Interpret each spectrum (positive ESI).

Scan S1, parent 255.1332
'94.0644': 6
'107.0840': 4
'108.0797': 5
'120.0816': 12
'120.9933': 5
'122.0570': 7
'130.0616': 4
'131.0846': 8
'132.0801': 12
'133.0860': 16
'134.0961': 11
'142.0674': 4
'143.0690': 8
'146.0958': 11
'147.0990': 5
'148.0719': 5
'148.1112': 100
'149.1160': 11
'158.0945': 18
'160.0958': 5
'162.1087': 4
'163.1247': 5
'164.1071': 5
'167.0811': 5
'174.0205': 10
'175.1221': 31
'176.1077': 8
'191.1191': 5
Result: Ion C12H19N2O4+, likely [M+H]+ of C12H18N2O4; structure open. Confidence 0.87. Eluted at 0.8 min.
Possible structures for C12H18N2O4 [M+H]+ (probability): pyrraline, NC(CCCCn1c(C=O)ccc1CO)C(=O)O, p=30% | something else, p=70%
Annotated peaks: 94.0644 C6H8N+ loss of C6H11NO4 | 107.0840 C8H11+ loss of C4H8N2O4 | 108.0797 C7H10N+ loss of C5H9NO4 | 131.0846 C10H11+ loss of C2H8N2O4 | 132.0801 C9H10N+ loss of C3H9NO4 | 133.0860 C6H13O3+ loss of C6H6N2O | 134.0961 C9H12N+ loss of C3H7NO4 | 143.0690 C7H11O3+ loss of C5H8N2O | 146.0958 C10H12N+ loss of C2H7NO4 | 148.1112 C10H14N+ loss of C2H5NO4 | 160.0958 C7H14NO3+ loss of C5H5NO | 164.1071 C10H14NO+ loss of C2H5NO3 | 167.0811 C8H11N2O2+ loss of C4H8O2 | 175.1221 C11H15N2+ loss of CH4O4

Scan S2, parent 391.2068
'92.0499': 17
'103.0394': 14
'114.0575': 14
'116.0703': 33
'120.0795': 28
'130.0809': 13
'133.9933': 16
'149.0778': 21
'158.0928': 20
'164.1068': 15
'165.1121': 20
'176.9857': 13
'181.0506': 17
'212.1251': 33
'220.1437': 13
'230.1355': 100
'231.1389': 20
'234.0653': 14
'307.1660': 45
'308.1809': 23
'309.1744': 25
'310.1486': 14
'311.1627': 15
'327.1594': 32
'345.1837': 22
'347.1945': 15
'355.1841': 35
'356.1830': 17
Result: The ion is C17H31N2O8+. This scan alone may not settle the call. Eluted at 1.6 min.

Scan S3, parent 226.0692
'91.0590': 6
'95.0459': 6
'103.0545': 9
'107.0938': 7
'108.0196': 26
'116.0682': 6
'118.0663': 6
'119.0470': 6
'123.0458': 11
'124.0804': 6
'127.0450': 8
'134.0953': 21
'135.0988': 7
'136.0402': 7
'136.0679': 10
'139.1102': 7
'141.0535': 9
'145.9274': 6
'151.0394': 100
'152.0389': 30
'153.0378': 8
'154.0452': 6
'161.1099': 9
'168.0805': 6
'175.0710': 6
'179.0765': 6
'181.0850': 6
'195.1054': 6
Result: Tentative composition C10H12NO5+. The call may need more than this one scan. Confidence 0.62. Eluted at 1.4 min.
Possible structures for C10H11NO5 [M+H]+ (probability): 3-Methoxy-4-hydroxyhippuric acid, COc1cc(C(=O)NCC(=O)O)ccc1O, p=11% | something else, p=89%
Annotated peaks: 103.0545 C8H7+ loss of C2H5NO5 | 108.0196 C6H4O2+• | 141.0535 C7H9O3+ loss of C3H3NO2 | 151.0394 C8H7O3+ loss of C2H5NO2

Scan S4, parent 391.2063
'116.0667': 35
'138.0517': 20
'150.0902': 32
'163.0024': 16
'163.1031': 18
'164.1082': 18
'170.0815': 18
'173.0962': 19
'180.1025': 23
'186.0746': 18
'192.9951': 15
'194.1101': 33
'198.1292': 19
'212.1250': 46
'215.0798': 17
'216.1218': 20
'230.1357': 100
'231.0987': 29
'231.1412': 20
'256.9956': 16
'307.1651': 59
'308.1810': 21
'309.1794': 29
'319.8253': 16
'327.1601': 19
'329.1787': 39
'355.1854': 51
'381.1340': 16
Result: The ion is C17H31N2O8+. This scan alone may not settle the call. Eluted at 1.5 min.

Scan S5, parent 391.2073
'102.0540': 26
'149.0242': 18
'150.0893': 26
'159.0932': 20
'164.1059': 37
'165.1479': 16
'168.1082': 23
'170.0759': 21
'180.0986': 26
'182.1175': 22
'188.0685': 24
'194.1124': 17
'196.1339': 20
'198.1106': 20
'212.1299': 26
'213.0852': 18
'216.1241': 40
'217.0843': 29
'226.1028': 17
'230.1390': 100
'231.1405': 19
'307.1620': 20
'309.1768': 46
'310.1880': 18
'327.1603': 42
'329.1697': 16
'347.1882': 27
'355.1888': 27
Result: The ion is C17H31N2O8+. This scan alone may not settle the call. Eluted at 1.3 min.

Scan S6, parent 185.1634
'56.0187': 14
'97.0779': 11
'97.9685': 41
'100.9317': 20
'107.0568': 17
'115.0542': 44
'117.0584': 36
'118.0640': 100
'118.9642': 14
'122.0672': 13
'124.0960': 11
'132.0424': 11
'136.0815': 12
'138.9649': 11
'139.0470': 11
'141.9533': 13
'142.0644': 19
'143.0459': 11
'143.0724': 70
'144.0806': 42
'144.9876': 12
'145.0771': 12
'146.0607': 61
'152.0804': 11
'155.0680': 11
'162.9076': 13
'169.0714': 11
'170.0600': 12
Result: No confident formula. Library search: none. Eluted at 1.0 min.

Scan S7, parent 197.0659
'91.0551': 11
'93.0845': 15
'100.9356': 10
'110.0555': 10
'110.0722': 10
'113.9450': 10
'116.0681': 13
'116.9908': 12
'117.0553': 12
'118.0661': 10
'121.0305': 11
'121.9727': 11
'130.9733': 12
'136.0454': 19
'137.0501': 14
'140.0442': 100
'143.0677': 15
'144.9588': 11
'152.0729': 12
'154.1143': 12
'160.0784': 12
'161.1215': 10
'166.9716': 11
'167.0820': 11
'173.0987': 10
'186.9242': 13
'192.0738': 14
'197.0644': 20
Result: The ion is C7H9N4O3+. This scan alone may not settle the call. Much of the strong signal is not assigned to this ion. Eluted at 0.9 min.

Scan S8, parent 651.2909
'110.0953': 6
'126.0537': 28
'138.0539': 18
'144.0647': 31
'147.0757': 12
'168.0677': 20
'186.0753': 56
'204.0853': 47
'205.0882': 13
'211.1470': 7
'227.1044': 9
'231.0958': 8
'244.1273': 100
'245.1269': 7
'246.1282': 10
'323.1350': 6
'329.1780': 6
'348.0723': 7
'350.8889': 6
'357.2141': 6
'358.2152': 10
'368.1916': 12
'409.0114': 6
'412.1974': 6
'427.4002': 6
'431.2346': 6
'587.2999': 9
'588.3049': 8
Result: Small ions: 147.0757 C5H11N2O3+, 144.0647 C6H10NO3+, 110.0953 C7H12N+. No confident formula. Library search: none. Eluted at 1.7 min.

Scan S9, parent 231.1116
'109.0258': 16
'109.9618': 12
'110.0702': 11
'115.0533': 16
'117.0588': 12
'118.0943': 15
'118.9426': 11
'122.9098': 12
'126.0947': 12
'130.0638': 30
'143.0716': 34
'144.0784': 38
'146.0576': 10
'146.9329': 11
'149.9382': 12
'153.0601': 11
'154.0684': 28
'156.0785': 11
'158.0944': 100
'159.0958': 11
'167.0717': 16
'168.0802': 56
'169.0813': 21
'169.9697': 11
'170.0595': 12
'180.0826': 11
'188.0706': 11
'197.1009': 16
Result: The ion is C13H15N2O2+. Much of the strong signal is not assigned to this ion. Eluted at 2.2 min.

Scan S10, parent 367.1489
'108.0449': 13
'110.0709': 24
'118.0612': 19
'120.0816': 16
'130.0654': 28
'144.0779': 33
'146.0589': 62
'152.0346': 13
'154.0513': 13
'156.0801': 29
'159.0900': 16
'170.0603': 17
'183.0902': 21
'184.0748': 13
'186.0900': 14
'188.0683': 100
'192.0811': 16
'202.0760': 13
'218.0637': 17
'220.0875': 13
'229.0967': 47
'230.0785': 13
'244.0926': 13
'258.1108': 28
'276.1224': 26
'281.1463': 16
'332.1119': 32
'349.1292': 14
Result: Tentatively 1-beta-D-Glucopyranosyl-L-tryptophan, NC(Cc1cn(C2OC(CO)C(O)C(O)C2O)c2ccccc12)C(=O)O (C17H22N2O7, [M+H]+). Confidence 0.67. Eluted at 0.8 min.
Possible structures for C17H22N2O7 [M+H]+ (probability): 1-beta-D-Glucopyranosyl-L-tryptophan, NC(Cc1cn(C2OC(CO)C(O)C(O)C2O)c2ccccc12)C(=O)O, p=67% | Tryptophan 2-C-mannoside, NC(Cc1c(C2OC(CO)C(O)C(O)C2O)[nH]c2ccccc12)C(=O)O, p=9% | something else, p=24%
Annotated peaks: 108.0449 C6H6NO+ | 130.0654 C9H8N+ | 146.0589 C9H8NO+ | 152.0346 C7H6NO3+ | 154.0513 C10H6N2+• | 156.0801 C11H10N+ | 159.0900 C10H11N2+ | 170.0603 C11H8NO+ loss of C6H15NO6 | 183.0902 C12H11N2+ loss of C5H12O7 | 184.0748 C12H10NO+ loss of C5H13NO6 | 186.0900 C12H12NO+ loss of C5H11NO6 | 192.0811 C14H10N+ loss of C3H13NO7 | 202.0760 C16H10+• | 218.0637 C8H12NO6+ loss of C9H11NO | 220.0875 C16H12O+• | 229.0967 C13H13N2O2+ loss of C4H10O5 | 230.0785 C10H14O6+• | 244.0926 C11H16O6+• | 258.1108 C15H16NO3+ loss of C2H7NO4 | 276.1224 C15H18NO4+ loss of C2H5NO3 | 332.1119 C17H18NO6+ loss of H2O + NH3

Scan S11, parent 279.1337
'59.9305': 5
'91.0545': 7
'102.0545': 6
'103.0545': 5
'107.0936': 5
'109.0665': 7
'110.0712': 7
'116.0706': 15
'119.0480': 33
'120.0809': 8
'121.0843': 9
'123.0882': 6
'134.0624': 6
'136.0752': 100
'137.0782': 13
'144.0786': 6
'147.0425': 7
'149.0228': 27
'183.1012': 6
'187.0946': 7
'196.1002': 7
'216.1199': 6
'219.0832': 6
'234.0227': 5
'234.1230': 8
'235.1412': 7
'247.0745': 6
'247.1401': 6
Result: Tentative composition C14H19N2O4+. Likely class: Carboxylic acids and derivatives. Confidence 0.57. Eluted at 0.8 min.
Annotated peaks: 91.0545 C7H7+ loss of C7H12N2O4 | 102.0545 C4H8NO2+ loss of C10H11NO2 | 103.0545 C8H7+ loss of C6H12N2O4 | 116.0706 C5H10NO2+ loss of C9H9NO2 | 119.0480 C8H7O+ loss of C6H12N2O3 | 120.0809 C8H10N+ loss of C6H9NO4 | 136.0752 C8H10NO+ loss of C6H9NO3 | 147.0425 C9H7O2+ loss of C5H12N2O2 | 149.0228 C8H5O3+ loss of C6H14N2O | 183.1012 C10H15O3+ loss of C4H4N2O | 187.0946 C9H15O4+ loss of C5H4N2

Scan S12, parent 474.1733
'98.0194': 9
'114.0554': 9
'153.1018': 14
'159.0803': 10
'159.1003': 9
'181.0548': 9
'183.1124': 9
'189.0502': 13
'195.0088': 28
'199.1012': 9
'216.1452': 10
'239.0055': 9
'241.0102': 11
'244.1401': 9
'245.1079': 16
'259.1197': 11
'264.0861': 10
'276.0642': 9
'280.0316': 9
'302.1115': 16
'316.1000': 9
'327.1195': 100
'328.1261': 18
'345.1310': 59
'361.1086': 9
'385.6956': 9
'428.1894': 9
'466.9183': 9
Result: Tentatively Folinic acid, Nc1nc(=O)c2c([nH]1)NCC(CNc1ccc(C(=O)NC(CCC(=O)O)C(=O)O)cc1)N2C=O or a related isomer (C20H23N7O7, [M+H]+). Confidence 0.56. Eluted at 1.4 min.
Possible structures for C20H23N7O7 [M+H]+ (probability): Folinic acid, Nc1nc(=O)c2c([nH]1)NCC(CNc1ccc(C(=O)NC(CCC(=O)O)C(=O)O)cc1)N2C=O, p=36% | 10-Formyltetrahydrofolate, Nc1nc2c(c(=O)[nH]1)NC(CN(C=O)c1ccc(C(=O)NC(CCC(=O)O)C(=O)O)cc1)CN2, p=25% | CN1C(=O)c2nc(N)nc(=O)n2CC1CNc1ccc(C(=O)NC(CCC(=O)O)C(=O)O)cc1, p=6% | something else, p=33%
Annotated peaks: 114.0554 C5H8NO2+ | 153.1018 C8H13N2O+ | 159.0803 C11H11O+ | 159.1003 C8H15O3+ | 183.1124 C9H15N2O2+ | 216.1452 C8H18N5O2+ | 244.1401 C9H18N5O3+ | 259.1197 C15H17NO3+• | 302.1115 C15H16N3O4+ loss of C5H8N4O3

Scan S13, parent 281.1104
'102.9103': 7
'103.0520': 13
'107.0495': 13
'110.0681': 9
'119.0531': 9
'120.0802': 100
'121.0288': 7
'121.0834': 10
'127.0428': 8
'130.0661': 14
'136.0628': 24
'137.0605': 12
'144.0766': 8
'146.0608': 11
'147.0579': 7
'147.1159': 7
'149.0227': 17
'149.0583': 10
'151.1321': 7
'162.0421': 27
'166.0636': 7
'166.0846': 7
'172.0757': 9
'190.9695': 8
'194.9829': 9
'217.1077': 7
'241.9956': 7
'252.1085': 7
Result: Small ions: 120.0802 C8H10N+, 107.0495 C7H7O+. No confident formula. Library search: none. Eluted at 1.1 min.

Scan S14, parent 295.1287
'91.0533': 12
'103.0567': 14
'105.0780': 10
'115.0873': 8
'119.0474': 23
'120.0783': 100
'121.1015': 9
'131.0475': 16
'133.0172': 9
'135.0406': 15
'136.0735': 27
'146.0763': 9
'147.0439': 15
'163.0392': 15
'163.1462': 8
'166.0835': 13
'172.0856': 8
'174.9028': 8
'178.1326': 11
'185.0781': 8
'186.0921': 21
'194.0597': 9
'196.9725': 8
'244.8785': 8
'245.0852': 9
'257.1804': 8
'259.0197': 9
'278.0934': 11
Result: Ion C14H19N2O5+, likely [M+H]+ of C14H18N2O5; structure open. Likely class: Carboxylic acids and derivatives. This scan alone may not settle the call. Confidence 0.86. Eluted at 1.6 min.
Possible structures for C14H18N2O5 [M+H]+ (probability): Glutamylphenylalanine, NC(CCC(=O)NC(Cc1ccccc1)C(=O)O)C(=O)O, p=29% | Gaburedin A, O=C(O)CCCNC(=O)NC(Cc1ccccc1)C(=O)O, p=5% | something else, p=66%
Annotated peaks: 91.0533 C7H7+ | 121.1015 C9H13+ loss of C5H6N2O5 | 131.0475 C9H7O+ loss of C5H12N2O4 | 147.0439 C9H7O2+ loss of C5H12N2O3 | 163.0392 C9H7O3+ loss of C5H12N2O2 | 194.0597 C13H8NO+ loss of CH11NO4

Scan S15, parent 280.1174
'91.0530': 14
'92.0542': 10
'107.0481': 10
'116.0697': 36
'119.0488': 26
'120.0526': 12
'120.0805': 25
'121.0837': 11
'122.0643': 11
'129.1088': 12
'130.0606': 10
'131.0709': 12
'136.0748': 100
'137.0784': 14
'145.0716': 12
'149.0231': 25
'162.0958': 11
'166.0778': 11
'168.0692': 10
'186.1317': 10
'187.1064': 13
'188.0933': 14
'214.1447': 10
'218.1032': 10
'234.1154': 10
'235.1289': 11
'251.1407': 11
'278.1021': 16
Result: Ion C14H18NO5+, likely [M+H]+ of C14H17NO5; structure open. Confidence 0.79. Eluted at 0.6 min.
Annotated peaks: 91.0530 C7H7+ loss of C7H11NO5 | 107.0481 C7H7O+ loss of C7H11NO4 | 116.0697 C5H10NO2+ loss of C9H8O3 | 119.0488 C8H7O+ loss of C6H11NO4 | 120.0805 C8H10N+ loss of C6H8O5 | 136.0748 C8H10NO+ loss of C6H8O4 | 149.0231 C8H5O3+ loss of C6H13NO2 | 166.0778 C13H10+•

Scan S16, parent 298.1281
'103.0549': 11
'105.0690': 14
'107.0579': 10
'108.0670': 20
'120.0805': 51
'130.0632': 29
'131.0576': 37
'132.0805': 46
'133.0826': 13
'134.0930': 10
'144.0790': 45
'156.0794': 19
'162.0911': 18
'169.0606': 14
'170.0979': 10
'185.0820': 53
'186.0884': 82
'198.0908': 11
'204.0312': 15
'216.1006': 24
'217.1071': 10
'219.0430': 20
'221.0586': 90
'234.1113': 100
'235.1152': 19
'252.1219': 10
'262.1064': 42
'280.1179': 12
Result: Ion C14H20NO6+, likely [M+H]+ of C14H19NO6; structure open. Likely class: Carboxylic acids and derivatives. This scan alone may not settle the call. Confidence 0.92. Eluted at 0.7 min.
Possible structures for C14H19NO6 [M+H]+ (probability): O=C(O)C(Cc1ccccc1)NCC1(O)OCC(O)C1O, p=25% | O=CC(NC(Cc1ccccc1)C(=O)O)C(O)C(O)CO (in silico), p=5% | something else, p=70%
Annotated peaks: 105.0690 C8H9+ loss of C6H11NO6 | 120.0805 C8H10N+ loss of C6H10O6 | 132.0805 C9H10N+ loss of C5H10O6 | 156.0794 C11H10N+ loss of C3H10O6 | 162.0911 C10H12NO+ loss of C4H8O5 | 185.0820 C12H11NO+• | 198.0908 C13H12NO+ loss of CH8O5 | 216.1006 C13H14NO2+ loss of CH6O4 | 217.1071 C10H17O5+ loss of C4H3NO | 234.1113 C13H16NO3+ loss of CH2O2 + H2O | 252.1219 C13H18NO4+ loss of CH2O2 | 262.1064 C14H16NO4+ loss of 2 H2O | 280.1179 C14H18NO5+ loss of H2O

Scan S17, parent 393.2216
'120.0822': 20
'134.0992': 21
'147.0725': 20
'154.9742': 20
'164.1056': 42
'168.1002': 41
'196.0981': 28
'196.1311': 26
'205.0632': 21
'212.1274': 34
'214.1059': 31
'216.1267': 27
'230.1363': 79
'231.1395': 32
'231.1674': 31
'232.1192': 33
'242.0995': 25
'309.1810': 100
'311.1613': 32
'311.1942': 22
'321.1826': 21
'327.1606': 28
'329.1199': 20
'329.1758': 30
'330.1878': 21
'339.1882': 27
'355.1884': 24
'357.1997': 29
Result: Ion C17H33N2O8+, likely [M+H]+ of C17H32N2O8; structure open. Likely class: Carboxylic acids and derivatives. This scan alone may not settle the call. Confidence 0.88. Eluted at 0.9 min.
Annotated peaks: 164.1056 C10H14NO+ | 168.1002 C9H14NO2+ | 196.0981 C13H12N2+• | 196.1311 C11H18NO2+ loss of C6H15NO6 | 205.0632 C15H9O+ loss of C2H24N2O7 | 212.1274 C11H18NO3+ loss of C6H15NO5 | 214.1059 C10H16NO4+ loss of C7H17NO4 | 230.1363 C11H20NO4+ loss of C6H13NO4 | 309.1810 C16H25N2O4+ loss of CH8O4 | 311.1942 C16H27N2O4+ loss of CH6O4 | 330.1878 C16H28NO6+ loss of CH5NO2 | 339.1882 C17H27N2O5+ loss of 3 H2O | 357.1997 C17H29N2O6+ loss of 2 H2O

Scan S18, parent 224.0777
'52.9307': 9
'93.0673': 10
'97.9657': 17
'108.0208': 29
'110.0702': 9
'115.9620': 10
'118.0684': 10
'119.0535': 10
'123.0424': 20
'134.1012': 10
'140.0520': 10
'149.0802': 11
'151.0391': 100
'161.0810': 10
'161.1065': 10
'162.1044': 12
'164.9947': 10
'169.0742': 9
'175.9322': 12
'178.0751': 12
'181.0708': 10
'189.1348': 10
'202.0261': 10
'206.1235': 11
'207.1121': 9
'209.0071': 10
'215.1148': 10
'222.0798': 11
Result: Tentative composition C8H10N5O3+. The call may need more than this one scan. Eluted at 1.2 min.

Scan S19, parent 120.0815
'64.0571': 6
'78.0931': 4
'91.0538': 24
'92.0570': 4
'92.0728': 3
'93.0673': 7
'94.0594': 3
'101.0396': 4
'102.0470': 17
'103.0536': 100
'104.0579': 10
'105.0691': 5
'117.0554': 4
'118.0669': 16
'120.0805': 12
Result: Losses from the precursor: NH3 to 103.0536. Small ions: 103.0536 C8H7+, 91.0538 C7H7+. No confident formula. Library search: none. Eluted at 0.6 min.

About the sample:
The study covers: Homo sapiens, Rattus norvegicus
Instrument: maXis
Preparation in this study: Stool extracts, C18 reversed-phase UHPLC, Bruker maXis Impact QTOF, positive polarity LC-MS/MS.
Material: stool
Method: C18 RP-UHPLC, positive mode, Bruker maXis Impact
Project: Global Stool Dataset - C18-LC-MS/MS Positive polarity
Keywords: Stool
